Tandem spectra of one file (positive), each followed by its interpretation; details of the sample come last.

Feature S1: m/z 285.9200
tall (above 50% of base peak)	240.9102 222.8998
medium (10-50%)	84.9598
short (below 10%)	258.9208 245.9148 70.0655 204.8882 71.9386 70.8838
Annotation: Reads as inorganic or metal-containing ion. Confidence 0.65. It comes off at 311 s.

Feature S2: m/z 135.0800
tall (above 50% of base peak)	107.0855 [C8H11+ (loss of CO)]
medium (10-50%)	71.0294 135.0804 [C9H11O+ (precursor)] 91.0540 [C7H7+ (loss of C2H4O)]
short (below 10%)	105.0699 [C8H9+ (loss of CH2O)] 109.0760 91.0005 108.0888 107.0491 [C7H7O+ (loss of C2H4)]
Annotation: Ion C9H11O+, likely [M+H]+ of C9H10O; structure open. Class: Benzene and substituted derivatives. Confidence 0.86. It comes off at 347 s.
Structure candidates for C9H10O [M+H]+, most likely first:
- 3,4-Dimethylbenzaldehyde, Cc1ccc(C=O)cc1C: 0.15
- 2,4-Dimethylbenzaldehyde, Cc1ccc(C=O)c(C)c1: 0.07
- 3,5-Dimethylbenzaldehyde, Cc1cc(C)cc(C=O)c1: 0.04
- something else: 0.74

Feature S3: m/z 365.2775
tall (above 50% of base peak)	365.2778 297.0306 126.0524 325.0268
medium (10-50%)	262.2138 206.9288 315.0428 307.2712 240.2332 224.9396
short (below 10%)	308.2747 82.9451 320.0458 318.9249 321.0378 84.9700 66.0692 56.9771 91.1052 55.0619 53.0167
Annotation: Best ion formula, uncertain: C19H38N2NaO3+. It comes off at 350 s.

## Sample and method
MS platform: Q Exactive
Method: C18 RP-UHPLC positive, Q Exactive
Run type: blank
Data set: cheese cultures - Jan 2018
MassIVE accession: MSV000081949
